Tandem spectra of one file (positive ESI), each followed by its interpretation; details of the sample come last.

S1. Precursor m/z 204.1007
131.9742:1.0
135.9371:0.8
141.0020:1.5
145.0556:1.9
148.0751:0.9
149.1301:1.1
158.9849:1.2
175.1647:1.2
176.0729:1.1
176.1061:23.9 <C11H14NO+ (CO lost)>
177.1078:7.8
202.0826:1.3
204.1006:100.0 <C12H14NO2+ precursor>
Annotation?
Tentative composition C12H14NO2+. This scan alone may not settle the call. Estimated probability 0.71. RT 2.1 min.

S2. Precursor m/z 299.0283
93.0356:5.2
116.0039:4.3
116.0270:16.9 <C3H6N3S+>
120.0430:14.1 <C5H4N4+•>
136.0385:12.5 <C7H6NO2+>
148.0493:16.1 <C7H6N3O+>
184.0030:57.0
185.0033:9.1
185.0976:4.3
218.0482:4.0
246.9583:4.0
283.1746:5.5
297.1453:4.2
299.0262:100.0 <C10H11N4O3S2+ precursor>
Best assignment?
C10H11N4O3S2+; most likely C10H10N4O3S2 as [M+H]+. No structure assigned. This scan alone may not settle the call. Estimated probability 0.79. RT 2.9 min.
Chance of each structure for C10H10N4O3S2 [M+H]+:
- Cc1nnc(NS(=O)(=O)c2ccc(NC=O)cc2)s1 (in silico) (14%)
- something else (86%)

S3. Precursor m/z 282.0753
108.9053:1.4
182.0595:18.7 <C12H8NO+>
183.0601:4.2
194.0580:4.7
195.0633:1.9
197.9066:1.3
198.0793:1.1
210.0532:15.2 <C13H8NO2+ (C3H4O2 lost)>
210.0912:14.3 <C14H12NO+ (C2O3 lost)>
211.0903:2.3
238.0855:55.2 <C15H12NO2+ (CO2 lost)>
239.0873:8.6
263.9041:1.2
282.0754:100.0 <C16H12NO4+ precursor>
What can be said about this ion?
Tentative composition C16H12NO4+. Estimated probability 0.81. RT 1.9 min.

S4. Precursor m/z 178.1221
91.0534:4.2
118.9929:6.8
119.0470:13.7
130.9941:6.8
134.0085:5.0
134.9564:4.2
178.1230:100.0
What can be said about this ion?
Tentative composition C11H16NO+. RT 4.0 min.

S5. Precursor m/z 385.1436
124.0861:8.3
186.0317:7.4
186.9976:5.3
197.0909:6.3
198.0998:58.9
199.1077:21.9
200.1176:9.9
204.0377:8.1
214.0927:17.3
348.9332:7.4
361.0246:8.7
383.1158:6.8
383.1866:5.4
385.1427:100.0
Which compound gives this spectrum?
Tentative composition C18H21N6O2S+. This scan alone may not settle the call. RT 4.1 min.

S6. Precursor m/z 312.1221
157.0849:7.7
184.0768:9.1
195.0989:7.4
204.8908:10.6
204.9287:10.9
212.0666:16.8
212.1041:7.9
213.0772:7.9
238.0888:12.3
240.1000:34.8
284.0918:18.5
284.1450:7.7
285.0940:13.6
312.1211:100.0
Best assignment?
Tentative composition C18H18NO4+. This scan alone may not settle the call. RT 4.1 min.

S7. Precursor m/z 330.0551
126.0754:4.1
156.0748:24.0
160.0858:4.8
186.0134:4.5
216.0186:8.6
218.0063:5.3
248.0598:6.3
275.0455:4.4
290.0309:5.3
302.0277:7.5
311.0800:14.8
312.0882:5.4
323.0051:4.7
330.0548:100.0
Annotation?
Fragments with one fitting formula: 160.0858 C9H10N3+. RT 3.6 min.

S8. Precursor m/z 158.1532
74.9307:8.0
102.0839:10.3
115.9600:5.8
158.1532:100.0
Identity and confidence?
Tentative composition C9H20NO+. This scan alone may not settle the call. RT 4.5 min.

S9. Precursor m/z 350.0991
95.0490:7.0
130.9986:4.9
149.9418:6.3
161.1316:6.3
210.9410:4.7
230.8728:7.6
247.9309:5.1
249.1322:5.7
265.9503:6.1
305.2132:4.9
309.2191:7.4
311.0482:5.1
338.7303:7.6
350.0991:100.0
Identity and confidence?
Tentative composition C18H17NNaO5+. This scan alone may not settle the call. RT 4.2 min.

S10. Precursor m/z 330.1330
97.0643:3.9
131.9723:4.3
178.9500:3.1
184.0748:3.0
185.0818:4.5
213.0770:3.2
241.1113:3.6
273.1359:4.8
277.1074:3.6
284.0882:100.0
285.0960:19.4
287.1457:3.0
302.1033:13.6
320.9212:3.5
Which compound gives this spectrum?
Tentative composition C18H20NO5+. This scan alone may not settle the call. Some main peaks are unassigned, so the spectrum may be mixed. RT 4.1 min.

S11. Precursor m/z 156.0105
92.0494:100.0 <C6H6N+ (O2S lost)>
93.0457:5.4
107.0579:3.4
108.0436:77.7 <C6H6NO+ (OS lost)>
109.9749:2.5
110.0598:9.4
112.0674:4.1
120.0565:6.6
126.9505:2.9
134.9861:3.7
136.9310:3.3
151.9830:3.4
156.0101:48.5 <C6H6NO2S+ precursor>
Annotation?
[M+H-H2O]+ of C6H7NO3S, probably Sulfanilic acid, Nc1ccc(S(=O)(=O)O)cc1. Estimated probability 0.86. RT 3.0 min.
Chance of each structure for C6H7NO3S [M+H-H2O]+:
- Sulfanilic acid, Nc1ccc(S(=O)(=O)O)cc1 (86%)
- something else (14%)

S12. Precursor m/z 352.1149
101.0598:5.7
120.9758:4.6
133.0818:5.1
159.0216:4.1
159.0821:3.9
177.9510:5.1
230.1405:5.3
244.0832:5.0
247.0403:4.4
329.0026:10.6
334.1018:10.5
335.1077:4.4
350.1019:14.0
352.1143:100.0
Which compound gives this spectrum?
The ion is C18H19NNaO5+. This ion alone may not settle the call. RT 4.2 min.

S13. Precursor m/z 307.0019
93.0555:2.4
130.0126:2.7 <C5H3N2NaO+•>
156.0115:13.4 <C6H6NO2S+>
157.0107:2.4
185.0782:2.4
188.1065:2.6
219.0428:2.9 <C10H8ClN4+ (HNaO2S lost)>
224.0081:3.3
225.1441:3.6
233.0633:2.9
233.9505:2.9
285.0186:3.9
305.1535:5.0
307.0033:100.0 <C10H9ClN4NaO2S+ precursor>
What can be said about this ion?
[M+Na]+ of C10H9ClN4O2S; best candidate, uncertain: Sulfachloropyridazine, Nc1ccc(S(=O)(=O)Nc2ccc(Cl)nn2)cc1. Class: Benzene and substituted derivatives. This ion alone may not settle the call. Estimated probability 0.53. RT 3.0 min.

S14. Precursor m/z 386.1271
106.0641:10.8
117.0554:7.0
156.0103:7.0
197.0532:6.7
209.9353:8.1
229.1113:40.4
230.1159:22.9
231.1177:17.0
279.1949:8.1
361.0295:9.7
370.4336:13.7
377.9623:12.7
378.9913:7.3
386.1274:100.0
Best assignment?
Tentative composition C18H20N5O3S+. This scan alone may not settle the call. RT 4.4 min.

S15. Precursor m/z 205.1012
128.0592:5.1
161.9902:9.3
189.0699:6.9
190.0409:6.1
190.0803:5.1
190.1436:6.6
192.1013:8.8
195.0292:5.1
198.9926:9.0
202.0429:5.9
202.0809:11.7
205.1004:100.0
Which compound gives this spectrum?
Tentative composition C16H13+. This scan alone may not settle the call. RT 4.5 min.

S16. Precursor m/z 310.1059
167.0757:0.7
182.0597:8.9 <C12H8NO+>
183.0603:1.4
194.0584:0.8
210.0534:9.8 <C13H8NO2+>
210.0915:5.5 <C14H12NO+>
211.0572:1.9
211.0959:1.2
238.0855:28.7 <C15H12NO2+ (C3H4O2 lost)>
239.0896:3.7
282.0754:15.6 <C16H12NO4+ (C2H4 lost)>
283.0771:2.6
310.1063:100.0 <C18H16NO4+ precursor>
What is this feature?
Tentative composition C18H16NO4+. Estimated probability 0.58. RT 2.8 min.

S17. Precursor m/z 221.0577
108.0660:4.1
132.0618:3.7
136.0467:3.1
185.0812:16.6 <C10H9N4+ (HCl lost)>
186.0904:24.0 <C10H10N4+•>
186.9365:4.4
187.0897:3.2
196.9579:3.1
198.9472:2.6
202.0222:2.6
204.1810:3.2
209.0124:3.3
214.9180:3.3
221.0568:100.0 <C10H10ClN4+ precursor>
Annotation?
C10H10ClN4+; most likely C10H9ClN4 as [M+H]+. No structure assigned. This scan alone may not settle the call. Estimated probability 0.90. RT 2.1 min.

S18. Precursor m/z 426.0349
108.0454:16.6
140.0212:8.9
156.0109:100.0 <C6H6NO2S+>
157.0129:13.5
183.0892:9.4
247.0480:13.5
248.0452:5.8 <C6H10N5O4S+>
255.9498:5.8 <C4H6N3O4S3+>
311.0146:54.0 <C12H11N2O4S2+>
312.0050:15.3
313.0142:7.6 <C12H13N2O2S3+>
329.0215:33.4 <C13H15NO3S3+•>
362.0728:7.1 <C15H16N5O2S2+ (O2S lost)>
426.0346:78.8 <C15H16N5O4S3+ precursor>
Identity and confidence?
Tentative composition C15H16N5O4S3+. This scan alone may not settle the call. Estimated probability 0.60. RT 3.6 min.
Chance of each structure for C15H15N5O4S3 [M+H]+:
- Cc1nnc(NS(=O)(=O)c2ccc(NS(=O)(=O)c3ccc(N)cc3)cc2)s1 (in silico) (12%)
- something else (88%)

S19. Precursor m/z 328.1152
138.0626:7.4
149.0116:9.9
170.0985:10.6
240.0675:8.1
241.0800:7.0
282.0746:100.0 <C14H13NNaO4+ (C2H6O lost)>
283.0716:9.0
284.0905:32.9
285.1045:7.2
300.0904:34.7
301.0830:10.8
302.0997:10.4 <C14H17NNaO5+ (C2H2 lost)>
310.1799:6.5
328.1183:22.1 <C16H19NNaO5+ precursor>
Annotation?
Tentative composition C16H19NNaO5+. Estimated probability 0.57. RT 4.2 min.

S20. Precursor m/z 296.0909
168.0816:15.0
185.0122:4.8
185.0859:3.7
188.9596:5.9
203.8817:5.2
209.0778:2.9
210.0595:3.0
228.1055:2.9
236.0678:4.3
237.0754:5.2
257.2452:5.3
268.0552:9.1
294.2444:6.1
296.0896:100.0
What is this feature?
Tentative composition C17H14NO4+. This scan alone may not settle the call. RT 2.5 min.

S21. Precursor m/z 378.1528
149.0110:11.1
161.0766:6.0
161.1164:7.6 <C8H17O3+>
188.0994:6.5
216.1018:100.0 <C13H14NO2+>
237.8979:9.6
239.1433:7.6 <C17H19O+>
245.9329:6.3
320.2791:7.1
320.9497:10.3
321.1354:5.8
353.9638:6.3
358.8470:8.6
363.0591:6.3
Annotation?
C19H24NO7+; most likely C19H23NO7 as [M+H]+. No structure assigned. This scan alone may not settle the call. Estimated probability 0.72. RT 3.8 min.

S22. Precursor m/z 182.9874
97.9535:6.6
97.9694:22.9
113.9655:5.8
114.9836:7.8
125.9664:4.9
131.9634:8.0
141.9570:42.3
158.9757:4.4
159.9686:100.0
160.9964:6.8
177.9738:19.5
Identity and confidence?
Likely inorganic or metal-containing ion. Estimated probability 0.80. RT 1.1 min.

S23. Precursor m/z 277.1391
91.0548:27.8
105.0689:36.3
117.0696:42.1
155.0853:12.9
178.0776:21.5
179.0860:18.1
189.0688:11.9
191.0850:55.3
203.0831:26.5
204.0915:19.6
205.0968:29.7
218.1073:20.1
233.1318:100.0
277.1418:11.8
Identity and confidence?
Fragments with one fitting formula: 105.0689 C8H9+, 91.0548 C7H7+. Commonly read as 91.0548 (benzyl or tropylium), though other structures fit. RT 4.6 min.

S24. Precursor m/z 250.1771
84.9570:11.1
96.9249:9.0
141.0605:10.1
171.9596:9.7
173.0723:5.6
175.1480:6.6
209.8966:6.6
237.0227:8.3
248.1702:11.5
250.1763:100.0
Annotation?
The ion is C13H25NNaO2+. This ion alone may not settle the call. RT 4.6 min.

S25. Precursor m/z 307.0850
120.0437:4.3 <C7H6NO+>
123.0784:6.2 <C6H9N3+•>
124.0866:10.7 <C6H10N3+>
136.0397:5.0 <C7H6NO2+>
148.0493:3.6 <C7H6N3O+>
184.0050:5.3 <C7H6NO3S+>
185.0144:0.9
186.0337:2.2 <C6H8N3O2S+>
192.1014:1.1 <C11H14NO2+>
204.0438:8.3 <C6H10N3O3S+>
205.0501:1.2
213.1128:1.4 <C12H13N4+ (CH2O3S lost)>
241.1057:8.1
307.0849:100.0 <C13H15N4O3S+ precursor>
Best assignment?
[M+H]+ of C13H14N4O3S, probably Cc1cc(C)nc(NS(=O)(=O)c2ccc(NC=O)cc2)n1. Class: Benzene and substituted derivatives. Estimated probability 0.71. RT 2.7 min.
Chance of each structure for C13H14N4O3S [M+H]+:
- Cc1cc(C)nc(NS(=O)(=O)c2ccc(NC=O)cc2)n1 (71%)
- something else (29%)

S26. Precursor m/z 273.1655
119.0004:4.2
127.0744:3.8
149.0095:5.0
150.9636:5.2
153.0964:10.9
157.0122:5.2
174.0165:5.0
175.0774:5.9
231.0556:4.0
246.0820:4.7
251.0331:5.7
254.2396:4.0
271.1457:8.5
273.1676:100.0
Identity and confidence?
Tentative composition C12H26NaO5+. This scan alone may not settle the call. RT 3.0 min.

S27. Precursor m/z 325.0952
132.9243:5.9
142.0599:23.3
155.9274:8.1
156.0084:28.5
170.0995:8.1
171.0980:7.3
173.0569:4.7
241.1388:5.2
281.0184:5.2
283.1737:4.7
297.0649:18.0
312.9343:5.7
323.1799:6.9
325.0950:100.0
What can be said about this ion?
Tentative composition C13H17N4O4S+. RT 4.0 min.

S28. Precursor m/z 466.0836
127.0524:12.0
141.0470:6.2 <C6H9N2S+>
144.9926:6.0
155.0699:9.1 <C8H11O3+>
156.0114:27.3 <C6H6NO2S+>
158.0048:6.4
235.0956:6.2 <C13H15O4+>
241.1084:7.2 <C13H13N4O+>
265.2088:6.0
275.1110:6.0
277.0859:6.0
310.0792:9.3
336.8462:6.0
466.0829:100.0 <C18H20N5O6S2+ precursor>
Best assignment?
Tentative composition C18H20N5O6S2+. This scan alone may not settle the call. Estimated probability 0.63. RT 4.1 min.
Chance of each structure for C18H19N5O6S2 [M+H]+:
- COc1cc(NS(=O)(=O)c2ccc(NS(=O)(=O)c3ccc(N)cc3)cc2)nc(OC)n1 (12%)
- COc1ncnc(NS(=O)(=O)c2ccc(NS(=O)(=O)c3ccc(N)cc3)cc2)c1OC (12%)
- something else (76%)

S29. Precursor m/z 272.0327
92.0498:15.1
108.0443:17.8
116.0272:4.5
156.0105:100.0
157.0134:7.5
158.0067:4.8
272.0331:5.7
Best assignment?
Fragments with one fitting formula: 92.0498 C6H6N+. Tentative formulas, best first: C9H10N3O5S+, score 0.20. RT 2.7 min.

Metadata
Study organism: Homo sapiens
Instrument: maXis
Study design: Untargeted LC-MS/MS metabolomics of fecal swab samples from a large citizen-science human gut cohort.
Dataset: AmericanGut3K dataset
